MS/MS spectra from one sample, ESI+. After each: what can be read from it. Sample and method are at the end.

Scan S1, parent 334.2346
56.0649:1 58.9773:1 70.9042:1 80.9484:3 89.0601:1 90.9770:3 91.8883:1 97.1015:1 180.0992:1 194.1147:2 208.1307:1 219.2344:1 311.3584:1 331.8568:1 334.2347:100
Composition C18H33NNaO3+; not identified further. This ion alone may not settle the call. RT = 4.9 min

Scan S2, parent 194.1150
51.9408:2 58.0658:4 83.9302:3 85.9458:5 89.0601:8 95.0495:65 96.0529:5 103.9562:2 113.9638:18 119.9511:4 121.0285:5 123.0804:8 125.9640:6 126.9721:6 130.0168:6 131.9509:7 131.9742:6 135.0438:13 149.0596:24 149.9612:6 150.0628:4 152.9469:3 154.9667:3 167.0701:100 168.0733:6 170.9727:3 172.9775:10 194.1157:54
Likely inorganic or metal-containing ion. A better scan would help confirm this. Confidence 0.78. RT = 4.9 min

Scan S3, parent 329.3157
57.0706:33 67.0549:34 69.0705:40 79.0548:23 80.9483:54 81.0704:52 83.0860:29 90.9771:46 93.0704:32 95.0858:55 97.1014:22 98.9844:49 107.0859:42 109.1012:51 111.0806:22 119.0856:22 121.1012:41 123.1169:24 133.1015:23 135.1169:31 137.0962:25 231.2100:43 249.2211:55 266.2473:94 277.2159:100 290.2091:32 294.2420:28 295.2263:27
Composition C19H41N2O2+; not identified further. Class: Fatty Acyls. A better scan would help confirm this. Confidence 0.91. RT = 4.9 min.
Assigned peaks: 57.0706 C4H9+; 67.0549 C5H7+; 69.0705 C5H9+; 79.0548 C6H7+; 81.0704 C6H9+; 83.0860 C6H11+; 93.0704 C7H9+; 95.0858 C7H11+; 97.1014 C7H13+; 107.0859 C8H11+; 109.1012 C8H13+; 111.0806 C7H11O+; 119.0856 C9H11+; 121.1012 C9H13+; 123.1169 C9H15+; 133.1015 C10H13+; 135.1169 C10H15+; 137.0962 C9H13O+; 266.2473 C17H32NO+

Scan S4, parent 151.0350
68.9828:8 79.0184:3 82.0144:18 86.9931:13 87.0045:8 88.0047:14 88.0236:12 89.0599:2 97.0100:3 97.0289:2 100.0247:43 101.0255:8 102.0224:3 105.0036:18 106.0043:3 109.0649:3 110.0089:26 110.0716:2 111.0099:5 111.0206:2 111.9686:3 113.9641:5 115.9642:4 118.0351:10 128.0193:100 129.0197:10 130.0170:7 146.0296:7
Likely magnesium adduct ion: MgC5H7N2O2+. Confidence 0.79. RT = 4.9 min

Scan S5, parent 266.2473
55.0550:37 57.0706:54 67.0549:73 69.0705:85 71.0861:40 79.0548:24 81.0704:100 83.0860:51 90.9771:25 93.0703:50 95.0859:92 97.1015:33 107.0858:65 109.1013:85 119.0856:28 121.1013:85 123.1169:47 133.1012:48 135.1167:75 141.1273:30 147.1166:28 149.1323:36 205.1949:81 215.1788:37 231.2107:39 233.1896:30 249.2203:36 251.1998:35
Composition C17H32NO+; not identified further. A better scan would help confirm this. Confidence 0.97. RT = 4.9 min.
Assigned peaks: 55.0550 C4H7+; 57.0706 C4H9+; 67.0549 C5H7+; 69.0705 C5H9+; 71.0861 C5H11+; 79.0548 C6H7+; 81.0704 C6H9+; 83.0860 C6H11+; 93.0703 C7H9+; 95.0859 C7H11+; 97.1015 C7H13+; 107.0858 C8H11+; 109.1013 C8H13+; 119.0856 C9H11+; 121.1013 C9H13+; 123.1169 C9H15+; 133.1012 C10H13+; 135.1167 C10H15+; 141.1273 C9H17O+; 149.1323 C11H17+; 205.1949 C15H25+; 231.2107 C17H27+

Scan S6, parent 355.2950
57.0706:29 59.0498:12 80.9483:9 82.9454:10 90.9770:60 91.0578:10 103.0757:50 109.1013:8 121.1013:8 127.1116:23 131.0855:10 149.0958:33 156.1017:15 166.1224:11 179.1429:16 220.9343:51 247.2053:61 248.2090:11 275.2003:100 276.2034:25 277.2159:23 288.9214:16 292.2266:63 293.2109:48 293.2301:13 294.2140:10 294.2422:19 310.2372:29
Best ion formula, uncertain: C20H39N2O3+. This ion alone may not settle the call. Confidence 0.60. RT = 4.9 min.
Assigned peaks: 57.0706 C4H9+; 59.0498 C3H7O+; 103.0757 C5H11O2+; 109.1013 C8H13+; 121.1013 C9H13+; 127.1116 C8H15O+; 131.0855 C10H11+; 149.0958 C10H13O+; 156.1017 C8H14NO2+; 166.1224 C10H16NO+; 179.1429 C12H19O+; 247.2053 C17H27O+; 277.2159 C18H29O2+; 292.2266 C18H30NO2+; 294.2422 C18H32NO2+; 310.2372 C18H32NO3+

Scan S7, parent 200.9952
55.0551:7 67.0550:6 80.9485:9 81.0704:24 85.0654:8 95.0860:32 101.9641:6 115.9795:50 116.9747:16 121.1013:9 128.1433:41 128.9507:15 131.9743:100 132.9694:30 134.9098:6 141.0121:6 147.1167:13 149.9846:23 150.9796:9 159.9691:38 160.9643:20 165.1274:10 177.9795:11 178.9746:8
Likely inorganic or metal-containing ion. Confidence 0.80. RT = 5.0 min

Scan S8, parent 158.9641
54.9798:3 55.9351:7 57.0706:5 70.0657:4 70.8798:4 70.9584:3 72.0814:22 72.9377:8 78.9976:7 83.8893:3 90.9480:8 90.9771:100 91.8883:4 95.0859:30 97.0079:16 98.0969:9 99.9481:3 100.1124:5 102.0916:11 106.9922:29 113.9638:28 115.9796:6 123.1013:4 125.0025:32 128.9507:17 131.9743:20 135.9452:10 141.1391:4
Likely inorganic or metal-containing ion. A better scan would help confirm this. Confidence 0.78. RT = 5.0 min

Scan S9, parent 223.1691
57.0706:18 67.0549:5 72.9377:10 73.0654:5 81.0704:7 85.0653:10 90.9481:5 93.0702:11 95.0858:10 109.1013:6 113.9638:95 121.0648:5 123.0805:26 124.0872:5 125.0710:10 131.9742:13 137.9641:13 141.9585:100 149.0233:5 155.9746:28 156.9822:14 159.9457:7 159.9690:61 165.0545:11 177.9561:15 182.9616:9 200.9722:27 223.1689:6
Ion C14H23O2+, likely [M+H]+ of C14H22O2; structure open. Much of the strong signal is not assigned to this ion. RT = 5.0 min

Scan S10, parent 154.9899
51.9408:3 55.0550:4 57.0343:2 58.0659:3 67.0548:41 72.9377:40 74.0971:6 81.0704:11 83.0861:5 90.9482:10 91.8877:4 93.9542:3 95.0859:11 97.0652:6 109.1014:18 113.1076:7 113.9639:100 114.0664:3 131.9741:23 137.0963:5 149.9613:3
Likely iron adduct ion: FeC4H7N2O+. Confidence 0.94. RT = 5.0 min

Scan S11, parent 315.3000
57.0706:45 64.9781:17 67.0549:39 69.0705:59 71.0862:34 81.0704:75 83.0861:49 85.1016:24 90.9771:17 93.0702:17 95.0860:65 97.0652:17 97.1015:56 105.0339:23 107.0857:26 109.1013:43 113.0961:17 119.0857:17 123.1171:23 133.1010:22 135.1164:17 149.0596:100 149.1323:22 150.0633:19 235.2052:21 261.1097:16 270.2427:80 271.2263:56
Best ion formula, uncertain: C18H39N2O2+. The call may need more than this one scan. Confidence 0.71. RT = 5.0 min.
Assigned peaks: 57.0706 C4H9+; 67.0549 C5H7+; 69.0705 C5H9+; 71.0862 C5H11+; 81.0704 C6H9+; 83.0861 C6H11+; 85.1016 C6H13+; 93.0702 C7H9+; 95.0860 C7H11+; 97.0652 C6H9O+; 97.1015 C7H13+; 107.0857 C8H11+; 109.1013 C8H13+; 113.0961 C7H13O+; 119.0857 C9H11+; 123.1171 C9H15+; 133.1010 C10H13+; 135.1164 C10H15+; 149.1323 C11H17+; 270.2427 C16H32NO2+

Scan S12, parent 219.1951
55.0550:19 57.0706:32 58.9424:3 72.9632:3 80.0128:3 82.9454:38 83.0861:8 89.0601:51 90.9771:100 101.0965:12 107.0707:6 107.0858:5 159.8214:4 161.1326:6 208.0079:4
Best ion formula, uncertain: C12H27O3+. Much of the strong signal is not assigned to this ion. RT = 5.0 min

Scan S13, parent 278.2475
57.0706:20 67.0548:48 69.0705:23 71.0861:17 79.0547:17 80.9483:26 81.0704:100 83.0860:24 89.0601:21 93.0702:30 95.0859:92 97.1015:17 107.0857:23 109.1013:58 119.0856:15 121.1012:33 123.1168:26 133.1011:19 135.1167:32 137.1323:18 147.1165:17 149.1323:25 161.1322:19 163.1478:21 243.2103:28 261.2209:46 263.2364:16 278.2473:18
Likely the lipid FA 18:3 amide (C18H31NO, [M+H]+). Confidence 0.72. RT = 5.0 min.
Assigned peaks: 57.0706 C4H9+; 67.0548 C5H7+; 69.0705 C5H9+; 71.0861 C5H11+; 79.0547 C6H7+; 81.0704 C6H9+; 83.0860 C6H11+; 93.0702 C7H9+; 95.0859 C7H11+; 97.1015 C7H13+; 107.0857 C8H11+; 109.1013 C8H13+; 119.0856 C9H11+; 121.1012 C9H13+; 123.1168 C9H15+; 133.1011 C10H13+; 135.1167 C10H15+; 137.1323 C10H17+; 147.1165 C11H15+; 149.1323 C11H17+; 161.1322 C12H17+; 163.1478 C12H19+; 243.2103 C18H27+; 261.2209 C18H29O+; 278.2473 precursor

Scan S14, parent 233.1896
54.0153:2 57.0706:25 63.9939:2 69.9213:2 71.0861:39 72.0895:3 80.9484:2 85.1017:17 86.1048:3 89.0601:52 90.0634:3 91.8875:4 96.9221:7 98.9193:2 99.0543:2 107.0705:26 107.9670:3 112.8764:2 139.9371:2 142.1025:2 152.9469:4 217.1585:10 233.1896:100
Best ion formula, uncertain: C16H25O+. This ion alone may not settle the call. Confidence 0.78. RT = 5.0 min.
Assigned peaks: 57.0706 C4H9+; 71.0861 C5H11+; 85.1017 C6H13+; 217.1585 C15H21O+; 233.1896 precursor

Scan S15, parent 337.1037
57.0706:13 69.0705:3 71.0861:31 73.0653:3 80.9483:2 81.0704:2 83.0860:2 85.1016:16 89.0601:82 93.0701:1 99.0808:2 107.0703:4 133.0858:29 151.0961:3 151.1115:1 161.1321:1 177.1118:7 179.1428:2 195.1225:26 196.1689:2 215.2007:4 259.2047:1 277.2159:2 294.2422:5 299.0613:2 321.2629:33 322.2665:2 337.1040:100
Best ion formula, uncertain: C18H18NaO5+. A better scan would help confirm this. Confidence 0.69. RT = 5.0 min.
Assigned peaks: 57.0706 C4H9+; 71.0861 C5H11+; 85.1016 C6H13+; 107.0703 C4H11O3+; 337.1040 precursor

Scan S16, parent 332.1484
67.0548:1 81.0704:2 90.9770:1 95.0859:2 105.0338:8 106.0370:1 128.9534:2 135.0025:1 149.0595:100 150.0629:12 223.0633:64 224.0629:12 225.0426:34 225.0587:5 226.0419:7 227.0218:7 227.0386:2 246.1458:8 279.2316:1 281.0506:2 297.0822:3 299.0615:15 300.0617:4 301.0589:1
Likely Diethylene glycol dibenzoate, O=C(OCCOCCOC(=O)c1ccccc1)c1ccccc1 (C18H18O5, [M+NH4]+). Much of the strong signal is not assigned to this ion. RT = 5.1 min

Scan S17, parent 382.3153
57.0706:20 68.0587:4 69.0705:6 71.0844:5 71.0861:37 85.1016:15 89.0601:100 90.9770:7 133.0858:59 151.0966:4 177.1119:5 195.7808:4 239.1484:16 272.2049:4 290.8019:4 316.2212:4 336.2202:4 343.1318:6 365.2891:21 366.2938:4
[M+NH4]+ of C19H40O6; a weak lead is 3,6,9,12,15-Pentaoxatetracosan-1-ol, CCCCCCCCCOCCOCCOCCOCCOCCO or something close to it. Class: Organooxygen compounds. Confidence 0.51. RT = 5.1 min.
Assigned peaks: 57.0706 C4H9+; 69.0705 C5H9+; 71.0861 C5H11+; 85.1016 C6H13+; 89.0601 C4H9O2+; 133.0858 C6H13O3+; 177.1119 C8H17O4+; 239.1484 C10H23O6+; 365.2891 C19H41O6+
Chance of each structure for C19H40O6 [M+NH4]+: 37% 3,6,9,12,15-Pentaoxatetracosan-1-ol, CCCCCCCCCOCCOCCOCCOCCOCCO; 7% CCC(C)CCCCCOCCOCCOCCOCCOCCO; 7% CCCCCCC(C)COCCOCCOCCOCCOCCO; 5% CCCC(C)CCCCOCCOCCOCCOCCOCCO; 5% CCCCCC(C)CCOCCOCCOCCOCCOCCO; 39% something else

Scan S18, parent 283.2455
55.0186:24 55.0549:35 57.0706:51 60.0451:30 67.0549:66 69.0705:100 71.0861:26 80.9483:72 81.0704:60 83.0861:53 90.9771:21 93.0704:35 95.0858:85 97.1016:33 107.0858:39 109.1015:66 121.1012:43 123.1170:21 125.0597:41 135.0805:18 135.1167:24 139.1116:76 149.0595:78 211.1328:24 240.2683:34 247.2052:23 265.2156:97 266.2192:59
Best ion formula, uncertain: C17H32NO2+. The selected precursor is its M+1 isotope peak. Confidence 0.87. RT = 5.1 min

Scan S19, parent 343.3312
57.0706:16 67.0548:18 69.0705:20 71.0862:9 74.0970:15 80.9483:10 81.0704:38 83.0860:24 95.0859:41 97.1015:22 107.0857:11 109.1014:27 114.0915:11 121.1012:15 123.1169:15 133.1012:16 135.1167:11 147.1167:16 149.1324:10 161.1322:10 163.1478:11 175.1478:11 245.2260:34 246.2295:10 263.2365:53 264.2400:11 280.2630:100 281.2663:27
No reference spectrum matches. Ranked ion formulas (unconfirmed): C20H43N2O2+ 0.51. The first would be C20H42N2O2 as [M+H]+. Assuming C20H43N2O2+: fragment formulas: 280.2630 C18H34NO+, 175.1478 C13H19+, 163.1478 C12H19+, 161.1322 C12H17+, 149.1324 C11H17+, 147.1167 C11H15+, 135.1167 C10H15+, 133.1012 C10H13+, 123.1169 C9H15+, 121.1012 C9H13+, 114.0915 C6H12NO+, 109.1014 C8H13+, 107.0857 C8H11+, 97.1015 C7H13+, 95.0859 C7H11+, 83.0860 C6H11+, 81.0704 C6H9+, 74.0970 C4H12N+, 71.0862 C5H11+, 69.0705 C5H9+, 67.0548 C5H7+, 57.0706 C4H9+. RT = 5.1 min

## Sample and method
MS platform: Q Exactive
Study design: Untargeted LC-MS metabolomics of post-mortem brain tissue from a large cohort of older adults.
Run type: blank
Title: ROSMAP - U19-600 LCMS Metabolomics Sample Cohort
